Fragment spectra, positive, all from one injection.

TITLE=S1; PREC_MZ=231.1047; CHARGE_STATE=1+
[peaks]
59.050 : 11.8 = C3H7O+
61.011 : 3.1
125.060 : 100.0 = C7H9O2+
126.063 : 7.4
165.091 : 37.6 = C10H13O2+
166.094 : 4.9
167.107 : 18.2 = C10H15O2+
173.063 : 24.2 = C8H13O2S+
213.094 : 12.6 = C11H17O2S+
-> Ion formula probably C11H19O3S+. A better scan would help confirm this. Eluted at 2.8 min.

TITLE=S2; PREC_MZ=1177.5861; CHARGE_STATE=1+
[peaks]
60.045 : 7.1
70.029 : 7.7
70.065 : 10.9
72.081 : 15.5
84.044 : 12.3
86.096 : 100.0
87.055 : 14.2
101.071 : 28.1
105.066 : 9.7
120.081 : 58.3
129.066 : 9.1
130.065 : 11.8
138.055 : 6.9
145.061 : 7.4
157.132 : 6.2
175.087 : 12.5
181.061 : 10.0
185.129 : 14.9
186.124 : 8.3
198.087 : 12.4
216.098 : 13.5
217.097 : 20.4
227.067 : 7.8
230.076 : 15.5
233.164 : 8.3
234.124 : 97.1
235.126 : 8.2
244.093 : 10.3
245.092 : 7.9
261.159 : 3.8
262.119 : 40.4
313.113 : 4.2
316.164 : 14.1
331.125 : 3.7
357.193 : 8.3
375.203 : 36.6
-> Fragments with one fitting formula: 145.061 C5H9N2O3+, 138.055 C7H8NO2+, 130.065 C9H8N+, 129.066 C5H9N2O2+, 120.081 C8H10N+, 105.066 C3H9N2O2+, 101.071 C4H9N2O+, 87.055 C3H7N2O+, 86.096 C5H12N+, 84.044 C4H6NO+, 72.081 C4H10N+, 70.065 C4H8N+, 70.029 C3H4NO+, 60.045 C2H6NO+. Often a marker: 120.081 (phenylalanine immonium), 86.096 (leucine or isoleucine immonium); isomers are possible. No confident formula. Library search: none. Eluted at 2.8 min.

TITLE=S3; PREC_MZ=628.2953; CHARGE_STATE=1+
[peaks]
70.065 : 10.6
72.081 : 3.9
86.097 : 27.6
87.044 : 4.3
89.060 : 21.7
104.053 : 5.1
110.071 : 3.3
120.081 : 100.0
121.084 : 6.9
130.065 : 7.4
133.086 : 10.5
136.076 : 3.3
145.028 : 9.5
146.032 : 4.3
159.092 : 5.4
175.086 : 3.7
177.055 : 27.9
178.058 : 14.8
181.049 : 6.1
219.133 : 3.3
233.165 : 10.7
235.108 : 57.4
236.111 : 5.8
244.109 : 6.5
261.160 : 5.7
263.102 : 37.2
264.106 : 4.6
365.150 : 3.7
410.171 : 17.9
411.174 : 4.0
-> Fragments with one fitting formula: 159.092 C10H11N2+, 133.086 C6H13O3+, 130.065 C9H8N+, 120.081 C8H10N+, 89.060 C4H9O2+, 86.097 C5H12N+, 70.065 C4H8N+. Often a marker: 120.081 (phenylalanine immonium), 89.060 (polyethylene glycol unit), 86.097 (leucine or isoleucine immonium); isomers are possible. No confident formula. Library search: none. Eluted at 2.9 min.

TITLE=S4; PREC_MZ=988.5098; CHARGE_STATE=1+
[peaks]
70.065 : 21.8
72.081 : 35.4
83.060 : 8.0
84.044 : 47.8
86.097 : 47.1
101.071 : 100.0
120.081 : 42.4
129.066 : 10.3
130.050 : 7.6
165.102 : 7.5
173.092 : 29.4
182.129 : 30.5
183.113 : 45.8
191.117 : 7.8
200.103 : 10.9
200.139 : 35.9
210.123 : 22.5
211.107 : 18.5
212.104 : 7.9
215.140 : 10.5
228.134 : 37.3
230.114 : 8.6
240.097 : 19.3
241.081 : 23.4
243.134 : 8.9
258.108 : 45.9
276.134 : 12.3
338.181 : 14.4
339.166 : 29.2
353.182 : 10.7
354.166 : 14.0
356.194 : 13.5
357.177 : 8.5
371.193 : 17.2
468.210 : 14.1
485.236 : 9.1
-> Fragments with one fitting formula: 173.092 C7H13N2O3+, 165.102 C9H13N2O+, 130.050 C5H8NO3+, 129.066 C5H9N2O2+, 120.081 C8H10N+, 101.071 C4H9N2O+, 86.097 C5H12N+, 84.044 C4H6NO+, 83.060 C4H7N2+, 72.081 C4H10N+, 70.065 C4H8N+. Often a marker: 120.081 (phenylalanine immonium), 86.097 (leucine or isoleucine immonium), 84.044 (glutamate or glutamine fragment); isomers are possible. No confident formula. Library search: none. Eluted at 2.6 min.

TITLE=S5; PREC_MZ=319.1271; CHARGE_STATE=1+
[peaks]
67.055 : 4.3 = C5H7+
70.065 : 7.0 = C4H8N+
72.081 : 4.8 = C4H10N+
74.097 : 5.1 = C4H12N+
81.070 : 3.8
83.049 : 4.3 = C5H7O+
84.081 : 3.8
86.096 : 15.1 = C5H12N+
88.039 : 3.5
95.085 : 3.5
110.071 : 5.0
120.081 : 5.3 = C8H10N+
121.101 : 3.4
159.092 : 7.7 = C10H11N2+
201.124 : 4.4
214.086 : 4.8 = C13H12NO2+
226.073 : 4.1
227.081 : 4.6 = C13H11N2O2+
227.118 : 8.3 = C14H15N2O+
228.102 : 8.0 = C14H14NO2+
240.090 : 5.6
241.097 : 32.7 = C14H13N2O2+
242.103 : 7.4
255.112 : 100.0 = C15H15N2O2+
256.096 : 55.5 = C15H14NO3+
256.117 : 11.4
257.100 : 12.8
283.107 : 55.8 = C16H15N2O3+
284.088 : 5.8
284.111 : 8.9
297.100 : 6.5
300.197 : 3.4
301.117 : 43.8 = C16H17N2O4+
302.099 : 46.0
303.104 : 11.0
315.109 : 3.4
-> C16H19N2O5+; most likely C16H18N2O5 as [M+H]+. No structure assigned. Eluted at 2.7 min.
Candidates for C16H18N2O5 [M+H]+, with the chance of each: C=CC1=C(C)C(=O)NC1=CC1(O)NC(=O)C(CCC(=O)O)=C1C: 0.16; C=CC1=C(C)C(=O)NC1(O)C=C1NC(=O)C(CCC(=O)O)=C1C: 0.15; C=CC1=C(C)C(O)(C=C2NC(=O)C(CCC(=O)O)=C2C)NC1=O: 0.12; C=CC1=C(C)C(=CC2(O)NC(=O)C(CCC(=O)O)=C2C)NC1=O: 0.12; not listed: 0.45

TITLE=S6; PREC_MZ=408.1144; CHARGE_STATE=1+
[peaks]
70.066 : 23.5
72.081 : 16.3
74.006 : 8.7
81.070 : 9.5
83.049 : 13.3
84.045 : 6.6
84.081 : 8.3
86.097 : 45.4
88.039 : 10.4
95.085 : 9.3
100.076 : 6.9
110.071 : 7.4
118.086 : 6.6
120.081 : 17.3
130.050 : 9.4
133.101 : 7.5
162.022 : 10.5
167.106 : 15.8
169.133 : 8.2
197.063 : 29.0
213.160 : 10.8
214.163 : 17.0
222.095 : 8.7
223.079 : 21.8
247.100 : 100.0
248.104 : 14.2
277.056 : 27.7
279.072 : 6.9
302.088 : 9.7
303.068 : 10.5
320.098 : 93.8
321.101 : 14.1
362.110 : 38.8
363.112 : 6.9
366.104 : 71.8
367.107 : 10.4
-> Losses from the precursor: C2H2O to 366.104, CH2O2 to 362.110. Tentative formulas, best first: C16H26NO7S2+, score 0.64; C22H16F2N3O3+, score 0.33. Top candidate: [M+H]+ of C16H25NO7S2. Under C16H26NO7S2+: assigned ions: 366.104 C14H24NO6S2+, 362.110 C15H24NO5S2+, 320.098 C13H22NO4S2+, 303.068 C16H15O4S+, 302.088 C13H20NO3S2+, 279.072 C11H19O4S2+, 277.056 C11H17O4S2+, 247.100 C11H19O4S+, 223.079 C12H15O2S+, 222.095 C12H16NOS+, 214.163 C12H24NS+, 197.063 C10H13O2S+, 167.106 C10H15O2+, 162.022 C5H8NO3S+, 133.101 C10H13+, 130.050 C5H8NO3+, 120.081 C8H10N+, 118.086 C5H12NO2+, 100.076 C5H10NO+, 95.085 C7H11+, 88.039 C3H6NO2+, 86.097 C5H12N+, 84.081 C5H10N+, 84.045 C4H6NO+, 83.049 C5H7O+, 81.070 C6H9+, 74.006 C2H4NS+, 72.081 C4H10N+, 70.066 C4H8N+. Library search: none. Eluted at 2.9 min.

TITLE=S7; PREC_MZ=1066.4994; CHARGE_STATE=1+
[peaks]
70.065 : 100.0 = C4H8N+
71.069 : 3.3
84.045 : 17.1 = C4H6NO+
84.081 : 3.5
86.096 : 54.6 = C5H12N+
102.055 : 14.2 = C4H8NO2+
110.071 : 5.2 = C5H8N3+
116.071 : 3.9
120.081 : 3.7
136.075 : 23.3 = C8H10NO+
157.097 : 4.6 = C7H13N2O2+
185.093 : 8.0 = C8H13N2O3+
195.077 : 4.3 = C9H11N2O3+
199.072 : 3.1
199.107 : 27.8 = C9H15N2O3+
201.123 : 4.5 = C9H17N2O3+
213.086 : 3.5
217.082 : 3.9
223.108 : 18.6 = C11H15N2O3+
227.103 : 40.4
231.097 : 4.7 = C9H15N2O5+
241.082 : 4.6
251.103 : 5.1
259.092 : 15.4 = C10H15N2O6+
296.123 : 14.0 = C13H18N3O5+
314.133 : 25.9
608.291 : 11.4
648.928 : 3.1
-> Ion formula probably C53H68N11O13+. Eluted at 2.8 min.

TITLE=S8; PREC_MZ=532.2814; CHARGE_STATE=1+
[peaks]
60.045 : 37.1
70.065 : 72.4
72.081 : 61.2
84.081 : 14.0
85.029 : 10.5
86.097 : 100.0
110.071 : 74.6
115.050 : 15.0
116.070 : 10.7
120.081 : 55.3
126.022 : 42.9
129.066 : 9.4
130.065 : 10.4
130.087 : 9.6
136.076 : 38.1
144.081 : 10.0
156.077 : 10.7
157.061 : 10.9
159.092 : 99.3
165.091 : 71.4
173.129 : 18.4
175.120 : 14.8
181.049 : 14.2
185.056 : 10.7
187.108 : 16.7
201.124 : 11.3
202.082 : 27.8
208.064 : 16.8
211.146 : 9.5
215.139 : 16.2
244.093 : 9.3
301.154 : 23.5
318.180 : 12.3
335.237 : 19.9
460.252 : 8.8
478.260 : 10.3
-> Fragments with one fitting formula: 159.092 C10H11N2+, 157.061 C6H9N2O3+, 156.077 C6H10N3O2+, 144.081 C10H10N+, 136.076 C8H10NO+, 130.087 C6H12NO2+, 130.065 C9H8N+, 129.066 C5H9N2O2+, 120.081 C8H10N+, 116.070 C5H10NO2+, 115.050 C4H7N2O2+, 86.097 C5H12N+, 85.029 C4H5O2+, 84.081 C5H10N+, 72.081 C4H10N+, 70.065 C4H8N+, 60.045 C2H6NO+. Often a marker: 159.092 (tryptophan immonium), 136.076 (tyrosine immonium), 120.081 (phenylalanine immonium); isomers are possible. No confident formula. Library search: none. Eluted at 2.9 min.

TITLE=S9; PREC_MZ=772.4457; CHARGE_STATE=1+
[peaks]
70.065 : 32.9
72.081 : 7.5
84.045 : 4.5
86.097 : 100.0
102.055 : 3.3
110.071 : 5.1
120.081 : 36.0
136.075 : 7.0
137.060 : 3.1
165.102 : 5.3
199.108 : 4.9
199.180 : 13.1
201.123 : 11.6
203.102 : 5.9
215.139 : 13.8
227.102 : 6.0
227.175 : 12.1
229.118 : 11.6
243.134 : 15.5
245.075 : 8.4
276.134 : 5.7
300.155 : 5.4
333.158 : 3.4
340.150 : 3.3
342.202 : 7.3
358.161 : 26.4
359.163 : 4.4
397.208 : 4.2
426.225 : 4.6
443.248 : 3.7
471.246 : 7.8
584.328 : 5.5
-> Fragments with one fitting formula: 120.081 C8H10N+, 86.097 C5H12N+, 72.081 C4H10N+, 70.065 C4H8N+. Often a marker: 120.081 (phenylalanine immonium), 86.097 (leucine or isoleucine immonium), 70.065 (proline immonium); isomers are possible. No confident formula. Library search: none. Eluted at 3.0 min.

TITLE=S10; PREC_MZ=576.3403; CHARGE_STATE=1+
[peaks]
70.065 : 68.4 = C4H8N+
72.081 : 5.1 = C4H10N+
86.096 : 53.8 = C5H12N+
110.071 : 3.2
120.081 : 24.0 = C8H10N+
132.102 : 4.0 = C6H14NO2+
136.076 : 3.1
157.097 : 20.6 = C7H13N2O2+
167.082 : 3.7
183.149 : 6.3 = C10H19N2O+
185.092 : 24.1 = C8H13N2O3+
229.154 : 100.0 = C11H21N2O3+
230.158 : 10.7
233.165 : 16.1 = C14H21N2O+
235.107 : 3.1
261.159 : 9.5 = C15H21N2O2+
298.175 : 7.2 = C14H24N3O4+
316.186 : 25.3 = C14H26N3O5+
317.189 : 4.1
348.190 : 3.7
-> Tentatively CCC(C)C(NC(=O)C(CO)NC(=O)C1CCCN1C(=O)C(CC(C)C)NC(=O)C(N)Cc1ccccc1)C(=O)O or a related isomer (C29H45N5O7, [M+H]+). Class: Polypeptides. Eluted at 2.7 min.

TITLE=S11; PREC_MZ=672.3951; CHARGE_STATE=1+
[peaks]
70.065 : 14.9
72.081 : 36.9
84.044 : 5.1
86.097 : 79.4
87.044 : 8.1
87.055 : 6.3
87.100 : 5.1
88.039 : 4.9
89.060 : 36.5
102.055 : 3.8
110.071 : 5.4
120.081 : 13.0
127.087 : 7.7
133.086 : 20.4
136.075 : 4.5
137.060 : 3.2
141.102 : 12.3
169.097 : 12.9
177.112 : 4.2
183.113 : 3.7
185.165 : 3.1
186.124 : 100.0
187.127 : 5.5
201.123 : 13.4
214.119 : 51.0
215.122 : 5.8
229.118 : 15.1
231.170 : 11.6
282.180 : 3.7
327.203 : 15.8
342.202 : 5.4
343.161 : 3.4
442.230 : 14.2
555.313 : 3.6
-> Fragments with one fitting formula: 169.097 C8H13N2O2+, 133.086 C6H13O3+, 127.087 C6H11N2O+, 120.081 C8H10N+, 110.071 C5H8N3+, 89.060 C4H9O2+, 87.055 C3H7N2O+, 87.044 C4H7O2+, 86.097 C5H12N+, 84.044 C4H6NO+, 72.081 C4H10N+, 70.065 C4H8N+. Often a marker: 133.086 (polyethylene glycol unit), 89.060 (polyethylene glycol unit), 86.097 (leucine or isoleucine immonium); isomers are possible. No confident formula. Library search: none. Eluted at 3.0 min.

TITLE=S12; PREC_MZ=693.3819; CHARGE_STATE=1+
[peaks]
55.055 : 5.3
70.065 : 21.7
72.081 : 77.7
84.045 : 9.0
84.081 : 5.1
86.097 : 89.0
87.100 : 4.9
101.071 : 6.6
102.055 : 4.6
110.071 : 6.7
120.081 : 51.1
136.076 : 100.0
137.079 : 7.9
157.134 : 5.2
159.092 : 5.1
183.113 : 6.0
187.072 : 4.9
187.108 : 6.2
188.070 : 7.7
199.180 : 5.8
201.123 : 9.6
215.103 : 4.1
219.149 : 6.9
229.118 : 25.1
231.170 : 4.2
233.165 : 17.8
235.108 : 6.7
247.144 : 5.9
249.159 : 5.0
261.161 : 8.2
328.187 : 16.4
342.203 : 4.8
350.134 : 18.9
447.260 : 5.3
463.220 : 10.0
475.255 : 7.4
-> Fragments with one fitting formula: 159.092 C10H11N2+, 157.134 C8H17N2O+, 136.076 C8H10NO+, 120.081 C8H10N+, 110.071 C5H8N3+, 101.071 C4H9N2O+, 86.097 C5H12N+, 84.081 C5H10N+, 84.045 C4H6NO+, 72.081 C4H10N+, 70.065 C4H8N+, 55.055 C4H7+. Often a marker: 136.076 (tyrosine immonium), 120.081 (phenylalanine immonium), 86.097 (leucine or isoleucine immonium); isomers are possible. No confident formula. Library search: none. Eluted at 2.9 min.

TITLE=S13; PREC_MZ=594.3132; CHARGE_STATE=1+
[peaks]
70.065 : 5.5 = C4H8N+
72.081 : 4.8 = C4H10N+
86.096 : 38.7 = C5H12N+
120.081 : 100.0 = C8H10N+
121.084 : 7.0
136.076 : 5.0 = C8H10NO+
177.055 : 8.6 = C10H9O3+
201.123 : 68.7 = C9H17N2O3+
202.127 : 5.5
219.134 : 4.5 = C9H19N2O4+
229.118 : 41.7 = C10H17N2O4+
230.121 : 3.4
233.165 : 18.9 = C14H21N2O+
261.159 : 11.8 = C15H21N2O2+
271.060 : 12.5 = C15H11O5+
272.063 : 3.3
331.165 : 5.9 = C18H23N2O4+
376.187 : 23.0 = C19H26N3O5+
377.189 : 5.2
-> Tentatively CC(C)CC(NC(=O)C(NC(=O)C(N)CCC(=O)O)C(C)C)C(=O)NC(Cc1ccccc1)C(=O)NC(CO)C(=O)O or a related isomer (C28H43N5O9, [M+H]+). Class: Polypeptides. Eluted at 2.7 min.

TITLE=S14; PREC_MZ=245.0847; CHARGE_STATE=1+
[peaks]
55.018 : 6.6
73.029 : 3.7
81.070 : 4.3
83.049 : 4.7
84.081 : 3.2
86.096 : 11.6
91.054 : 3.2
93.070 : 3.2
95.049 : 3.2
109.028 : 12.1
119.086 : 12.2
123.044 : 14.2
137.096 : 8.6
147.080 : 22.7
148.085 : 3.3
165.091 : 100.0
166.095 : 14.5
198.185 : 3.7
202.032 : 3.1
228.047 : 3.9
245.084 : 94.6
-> Fragments with one fitting formula: 137.096 C9H13O+, 123.044 C7H7O2+, 119.086 C9H11+, 109.028 C6H5O2+, 55.018 C3H3O+. No confident formula. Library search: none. Eluted at 2.7 min.

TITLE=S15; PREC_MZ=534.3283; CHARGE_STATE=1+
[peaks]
70.065 : 12.8 = C4H8N+
72.081 : 9.9 = C4H10N+
84.044 : 3.1 = C4H6NO+
84.081 : 3.0 = C5H10N+
86.096 : 36.8 = C5H12N+
87.055 : 3.4 = C3H7N2O+
87.100 : 2.2
88.039 : 4.4 = C3H6NO2+
102.055 : 2.2
102.091 : 2.3
110.071 : 11.3 = C5H8N3+
116.070 : 2.8 = C5H10NO2+
118.086 : 4.4 = C5H12NO2+
120.081 : 8.5 = C8H10N+
126.022 : 4.0
132.102 : 4.4 = C6H14NO2+
136.076 : 18.8 = C8H10NO+
138.053 : 3.5 = C5H9NNaO2+
140.068 : 2.3
156.077 : 2.8 = C6H10N3O2+
159.092 : 6.3 = C10H11N2+
183.113 : 2.3
201.123 : 19.0 = C9H17N2O3+
223.107 : 2.4
225.121 : 10.5 = C9H18N2NaO3+
227.103 : 2.4
237.120 : 3.9
292.199 : 14.8
320.194 : 2.2
336.240 : 3.9
338.205 : 22.7
339.209 : 4.0
435.257 : 61.1 = C20H36N4NaO5+
436.260 : 14.4
461.252 : 2.5
534.327 : 100.0 = precursor
-> C25H45N5NaO6+; most likely C25H45N5O6 as [M+Na]+. No structure assigned. Class: Polypeptides. This ion alone may not settle the call. Eluted at 2.7 min.

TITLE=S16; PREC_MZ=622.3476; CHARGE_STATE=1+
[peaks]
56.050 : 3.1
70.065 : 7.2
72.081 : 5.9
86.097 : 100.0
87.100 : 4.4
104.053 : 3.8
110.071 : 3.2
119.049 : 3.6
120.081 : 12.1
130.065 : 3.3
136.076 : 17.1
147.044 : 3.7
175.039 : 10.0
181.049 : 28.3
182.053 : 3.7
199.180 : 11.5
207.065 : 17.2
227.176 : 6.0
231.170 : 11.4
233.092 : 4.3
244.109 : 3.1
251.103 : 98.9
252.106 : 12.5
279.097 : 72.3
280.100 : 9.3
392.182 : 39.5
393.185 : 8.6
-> Fragments with one fitting formula: 136.076 C8H10NO+, 120.081 C8H10N+, 86.097 C5H12N+, 72.081 C4H10N+, 70.065 C4H8N+. Often a marker: 136.076 (tyrosine immonium), 86.097 (leucine or isoleucine immonium); isomers are possible. Tentative formulas, best first: C35H48N3O7+, score 0.09. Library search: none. Eluted at 2.9 min.

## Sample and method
Species: Mus musculus
Instrument: Q Exactive
Preparation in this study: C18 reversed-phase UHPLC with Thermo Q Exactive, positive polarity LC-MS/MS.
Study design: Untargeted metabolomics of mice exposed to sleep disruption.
This injection: treatment: sleep disruption (group not specified); strain: C57BL/6N; method: C18 reversed-phase UHPLC, positive mode, Q Exactive
Data set: ONR MouseStudy
